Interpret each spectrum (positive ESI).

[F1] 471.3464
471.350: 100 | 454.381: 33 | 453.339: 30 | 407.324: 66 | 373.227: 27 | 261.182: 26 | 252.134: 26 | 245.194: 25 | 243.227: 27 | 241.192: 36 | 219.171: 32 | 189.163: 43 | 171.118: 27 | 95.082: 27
The ion is C30H47O4+. Some main peaks are unassigned, so the spectrum may be mixed. tR 6.6 min.

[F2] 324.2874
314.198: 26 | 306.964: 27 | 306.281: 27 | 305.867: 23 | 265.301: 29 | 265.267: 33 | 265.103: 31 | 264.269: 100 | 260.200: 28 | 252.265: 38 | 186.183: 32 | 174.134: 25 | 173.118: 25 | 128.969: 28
The ion is C20H38NO2+. A better scan would help confirm this. Some main peaks are unassigned, so the spectrum may be mixed. tR 6.6 min.

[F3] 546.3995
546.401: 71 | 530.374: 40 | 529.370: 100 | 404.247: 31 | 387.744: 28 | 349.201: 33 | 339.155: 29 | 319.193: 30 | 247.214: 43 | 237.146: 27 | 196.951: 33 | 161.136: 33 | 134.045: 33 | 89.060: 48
Ion formula probably C29H56NO8+. A better scan would help confirm this. Some main peaks are unassigned, so the spectrum may be mixed. tR 6.7 min.

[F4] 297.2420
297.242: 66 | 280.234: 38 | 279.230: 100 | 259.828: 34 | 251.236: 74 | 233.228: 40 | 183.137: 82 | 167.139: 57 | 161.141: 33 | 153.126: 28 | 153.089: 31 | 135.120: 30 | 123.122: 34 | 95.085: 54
The ion is C18H33O3+. Some main peaks are unassigned, so the spectrum may be mixed. tR 6.7 min.

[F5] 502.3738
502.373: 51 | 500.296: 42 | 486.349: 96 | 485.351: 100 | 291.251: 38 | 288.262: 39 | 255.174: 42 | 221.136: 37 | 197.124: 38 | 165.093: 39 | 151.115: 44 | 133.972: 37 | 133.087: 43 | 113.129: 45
Ion formula probably C27H52NO7+. Some main peaks are unassigned, so the spectrum may be mixed. tR 6.7 min.

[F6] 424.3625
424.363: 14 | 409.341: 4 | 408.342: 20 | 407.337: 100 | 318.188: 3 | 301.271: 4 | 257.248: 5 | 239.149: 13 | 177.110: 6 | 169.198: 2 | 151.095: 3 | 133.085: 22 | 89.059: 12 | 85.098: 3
Likely Laureth-5, CCCCCCCCCCCCOCCOCCOCCOCCOCCO or a close isomer (C22H46O6, [M+NH4]+). Likely class: Organooxygen compounds. tR 6.9 min.
Peak assignments: 239.149 C10H23O6+ loss of C12H27N; 407.337 C22H47O6+ loss of NH3; 424.363 precursor
Chance of each structure for C22H46O6 [M+NH4]+: Laureth-5, CCCCCCCCCCCCOCCOCCOCCOCCOCCO, p=0.79; CCCCCCCCC(C)CCOCCOCCOCCOCCOCCO, p=0.03; not listed, p=0.18

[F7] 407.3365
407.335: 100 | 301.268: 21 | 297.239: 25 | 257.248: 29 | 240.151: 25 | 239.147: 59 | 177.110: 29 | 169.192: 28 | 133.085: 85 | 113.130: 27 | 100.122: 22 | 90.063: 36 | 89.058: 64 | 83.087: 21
Tentatively Laureth-5, CCCCCCCCCCCCOCCOCCOCCOCCOCCO or a related isomer (C22H46O6, [M+H]+). Some main peaks are unassigned, so the spectrum may be mixed. tR 6.9 min.

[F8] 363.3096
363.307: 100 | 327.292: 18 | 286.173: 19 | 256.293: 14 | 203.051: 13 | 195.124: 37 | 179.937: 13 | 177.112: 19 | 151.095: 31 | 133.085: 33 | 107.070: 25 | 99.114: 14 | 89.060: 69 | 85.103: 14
The ion is C20H43O5+. A better scan would help confirm this. tR 6.9 min.

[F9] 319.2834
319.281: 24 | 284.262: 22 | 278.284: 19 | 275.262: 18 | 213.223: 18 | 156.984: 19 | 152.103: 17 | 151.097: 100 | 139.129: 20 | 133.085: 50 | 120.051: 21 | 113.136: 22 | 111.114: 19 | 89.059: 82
Likely formula C18H38O4 ([M+H]+, ion C18H39O4+). tR 6.9 min.

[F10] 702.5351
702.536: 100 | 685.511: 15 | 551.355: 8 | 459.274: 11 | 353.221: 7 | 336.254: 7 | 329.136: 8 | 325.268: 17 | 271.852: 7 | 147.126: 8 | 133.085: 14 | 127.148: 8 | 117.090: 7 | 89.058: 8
Ion formula probably C35H76NO12+. A better scan would help confirm this. tR 7.0 min.

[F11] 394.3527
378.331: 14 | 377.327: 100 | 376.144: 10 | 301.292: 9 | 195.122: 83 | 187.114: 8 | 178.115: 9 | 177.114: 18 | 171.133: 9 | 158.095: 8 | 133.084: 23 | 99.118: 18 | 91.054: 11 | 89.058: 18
Likely formula C21H44O5 ([M+NH4]+, ion C21H48NO5+). Likely class: Organooxygen compounds. A better scan would help confirm this. tR 7.0 min.
Peak assignments: 91.054 C7H7+; 195.122 C8H19O5+ loss of C13H29N; 377.327 C21H45O5+ loss of NH3
Chance of each structure for C21H44O5 [M+NH4]+: 2-[2-[2-(2-tridecoxyethoxy)ethoxy]ethoxy]ethanol, CCCCCCCCCCCCCOCCOCCOCCOCCO, p=0.21; 2-[2-[2-[2-(11-methyldodecoxy)ethoxy]ethoxy]ethoxy]ethanol, CC(C)CCCCCCCCCCOCCOCCOCCOCCO, p=0.09; CCCCCCCCCC(C)CCOCCOCCOCCOCCO (in silico), p=0.03; not listed, p=0.67

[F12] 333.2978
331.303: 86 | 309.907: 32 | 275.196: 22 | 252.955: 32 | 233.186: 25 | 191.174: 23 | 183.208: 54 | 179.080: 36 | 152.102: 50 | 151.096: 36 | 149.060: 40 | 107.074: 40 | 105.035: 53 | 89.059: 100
Ion formula probably C19H41O4+. A better scan would help confirm this. Some main peaks are unassigned, so the spectrum may be mixed. tR 7.1 min.

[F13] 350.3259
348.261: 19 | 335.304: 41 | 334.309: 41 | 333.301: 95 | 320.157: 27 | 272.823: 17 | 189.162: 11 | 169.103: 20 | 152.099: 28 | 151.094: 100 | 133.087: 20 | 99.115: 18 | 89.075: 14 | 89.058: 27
Ion formula probably C19H44NO4+. A better scan would help confirm this. tR 7.1 min.

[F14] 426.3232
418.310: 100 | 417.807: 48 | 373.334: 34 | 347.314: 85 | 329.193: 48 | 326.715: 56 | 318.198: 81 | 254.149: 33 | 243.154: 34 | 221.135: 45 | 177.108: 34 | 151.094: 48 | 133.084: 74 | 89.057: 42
Ion formula probably C24H44NO5+. The call may need more than this one scan. Some main peaks are unassigned, so the spectrum may be mixed. tR 7.1 min.

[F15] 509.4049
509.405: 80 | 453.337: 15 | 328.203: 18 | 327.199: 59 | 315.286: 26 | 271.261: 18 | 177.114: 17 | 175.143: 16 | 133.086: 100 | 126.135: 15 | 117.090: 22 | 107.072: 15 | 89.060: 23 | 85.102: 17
Ion formula probably C27H57O8+. tR 7.2 min.

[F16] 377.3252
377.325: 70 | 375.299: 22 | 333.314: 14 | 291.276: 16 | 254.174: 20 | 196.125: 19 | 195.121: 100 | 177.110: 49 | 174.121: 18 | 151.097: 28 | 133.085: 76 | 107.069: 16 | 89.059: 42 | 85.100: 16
Likely formula C21H44O5 ([M+H]+, ion C21H45O5+). Some main peaks are unassigned, so the spectrum may be mixed. tR 7.3 min.

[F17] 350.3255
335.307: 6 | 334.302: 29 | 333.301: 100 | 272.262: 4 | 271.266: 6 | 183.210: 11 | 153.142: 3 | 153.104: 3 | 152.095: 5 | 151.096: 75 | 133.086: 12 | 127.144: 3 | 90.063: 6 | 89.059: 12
Ion formula probably C19H44NO4+. A better scan would help confirm this. tR 7.3 min.
Peak assignments: 151.096 C6H15O4+ loss of C13H29N; 183.210 C13H27+ loss of C6H17NO4; 333.301 C19H41O4+ loss of NH3
Chance of each structure for C19H40O4 [M+NH4]+: 2-[2-(2-tridecoxyethoxy)ethoxy]ethanol, CCCCCCCCCCCCCOCCOCCOCCO, p=0.32; not listed, p=0.68

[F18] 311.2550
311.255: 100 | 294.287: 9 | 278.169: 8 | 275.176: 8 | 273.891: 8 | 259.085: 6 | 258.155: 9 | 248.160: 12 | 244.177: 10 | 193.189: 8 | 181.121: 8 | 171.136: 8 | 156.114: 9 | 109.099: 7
The ion is C17H36NaO3+. Another ion of the same compound would help confirm this. tR 7.3 min.

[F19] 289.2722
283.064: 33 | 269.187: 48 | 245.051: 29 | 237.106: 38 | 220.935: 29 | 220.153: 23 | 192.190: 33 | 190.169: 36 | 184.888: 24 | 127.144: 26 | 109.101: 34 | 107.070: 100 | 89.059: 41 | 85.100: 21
The ion is C17H37O3+. A better scan would help confirm this. Some main peaks are unassigned, so the spectrum may be mixed. tR 7.3 min.

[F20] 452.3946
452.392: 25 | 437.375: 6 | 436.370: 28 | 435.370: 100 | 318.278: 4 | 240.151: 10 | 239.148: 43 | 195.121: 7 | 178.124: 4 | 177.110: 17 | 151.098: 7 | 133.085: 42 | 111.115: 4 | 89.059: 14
Tentatively CCCCCCCCCCCCCCOCCOCCOCCOCCOCCO or a related isomer (C24H50O6, [M+NH4]+). Likely class: Organooxygen compounds. tR 7.6 min.
Peak assignments: 178.124 C11H16NO+; 239.148 C10H23O6+; 435.370 C24H51O6+ loss of NH3; 452.392 precursor
Chance of each structure for C24H50O6 [M+NH4]+: CCCCCCCCCCCCCCOCCOCCOCCOCCOCCO, p=0.62; not listed, p=0.38

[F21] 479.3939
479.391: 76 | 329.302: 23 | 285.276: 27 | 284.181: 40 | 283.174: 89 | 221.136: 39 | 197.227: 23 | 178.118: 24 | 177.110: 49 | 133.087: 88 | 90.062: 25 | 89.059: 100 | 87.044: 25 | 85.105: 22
Likely formula C26H54O7 ([M+H]+, ion C26H55O7+). tR 7.6 min.

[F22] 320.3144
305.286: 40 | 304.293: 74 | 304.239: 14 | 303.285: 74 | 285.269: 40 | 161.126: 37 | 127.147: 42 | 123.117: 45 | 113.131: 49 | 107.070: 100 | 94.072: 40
The ion is C18H42NO3+. A better scan would help confirm this. tR 7.7 min.

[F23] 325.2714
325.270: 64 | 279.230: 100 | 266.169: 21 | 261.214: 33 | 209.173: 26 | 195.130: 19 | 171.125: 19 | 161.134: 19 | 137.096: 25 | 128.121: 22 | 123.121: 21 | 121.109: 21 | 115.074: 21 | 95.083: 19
Precursor loses C2H6O to 279.230. tR 7.7 min.

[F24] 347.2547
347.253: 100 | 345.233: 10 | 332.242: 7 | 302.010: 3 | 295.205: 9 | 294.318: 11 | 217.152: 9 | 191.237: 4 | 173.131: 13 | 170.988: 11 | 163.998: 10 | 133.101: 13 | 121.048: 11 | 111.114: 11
Ion formula probably C20H36NaO3+. Another ion of the same compound would help confirm this. tR 7.8 min.

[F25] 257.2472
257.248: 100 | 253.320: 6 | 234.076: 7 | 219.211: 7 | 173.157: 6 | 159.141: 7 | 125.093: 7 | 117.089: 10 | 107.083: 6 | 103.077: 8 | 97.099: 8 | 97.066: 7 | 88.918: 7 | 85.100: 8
The ion is C16H33O2+. tR 7.9 min.

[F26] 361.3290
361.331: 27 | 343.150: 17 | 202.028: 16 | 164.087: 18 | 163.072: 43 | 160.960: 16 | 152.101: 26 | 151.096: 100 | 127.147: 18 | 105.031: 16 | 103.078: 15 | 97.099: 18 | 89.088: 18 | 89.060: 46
Ion formula probably C21H45O4+. A better scan would help confirm this. Some main peaks are unassigned, so the spectrum may be mixed. tR 8.0 min.

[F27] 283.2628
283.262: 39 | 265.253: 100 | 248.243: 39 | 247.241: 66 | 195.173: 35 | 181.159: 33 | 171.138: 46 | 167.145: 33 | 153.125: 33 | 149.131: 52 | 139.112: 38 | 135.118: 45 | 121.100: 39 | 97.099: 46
Likely formula C18H34O2 ([M+H]+, ion C18H35O2+). tR 8.0 min.
Peak assignments: 121.100 C9H13+ loss of C9H22O2; 135.118 C10H15+ loss of C8H20O2; 139.112 C9H15O+ loss of C9H20O; 171.138 C10H19O2+ loss of C8H16; 181.159 C12H21O+ loss of C6H14O; 195.173 C13H23O+ loss of C5H12O; 247.241 C18H31+ loss of 2 H2O; 265.253 C18H33O+ loss of H2O; 283.262 precursor

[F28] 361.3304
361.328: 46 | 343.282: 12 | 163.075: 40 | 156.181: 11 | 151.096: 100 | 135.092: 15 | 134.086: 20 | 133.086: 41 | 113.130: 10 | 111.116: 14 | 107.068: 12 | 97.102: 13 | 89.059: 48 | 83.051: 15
Likely formula C21H44O4 ([M+H]+, ion C21H45O4+). Likely class: Organooxygen compounds. tR 8.0 min.
Peak assignments: 97.102 C7H13+; 111.116 C8H15+; 151.096 C6H15O4+; 361.328 precursor
Chance of each structure for C21H44O4 [M+H]+: 2-[2-(2-pentadecoxyethoxy)ethoxy]ethanol, CCCCCCCCCCCCCCCOCCOCCOCCO, p=0.45; 1-[2-[2-(2-heptoxyethoxy)ethoxy]ethoxy]octane, CCCCCCCCOCCOCCOCCOCCCCCCC, p=0.05; 1-[2-[2-(2-pentoxyethoxy)ethoxy]ethoxy]decane, CCCCCCCCCCOCCOCCOCCOCCCCC, p=0.03; not listed, p=0.47

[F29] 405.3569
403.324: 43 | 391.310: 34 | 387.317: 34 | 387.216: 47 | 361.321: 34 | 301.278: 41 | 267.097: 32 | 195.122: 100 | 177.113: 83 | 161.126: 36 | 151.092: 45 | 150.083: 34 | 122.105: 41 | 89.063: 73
Ion formula probably C23H49O5+. Some main peaks are unassigned, so the spectrum may be mixed. tR 8.0 min.

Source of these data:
Sample origin: Homo sapiens
MS platform: maXis
Material: skin swab, Foot
Treatment: personal products resumed
Time: week 8
Method: C18 positive ESI, maXis Q-TOF
Clinical group: healthy
Project: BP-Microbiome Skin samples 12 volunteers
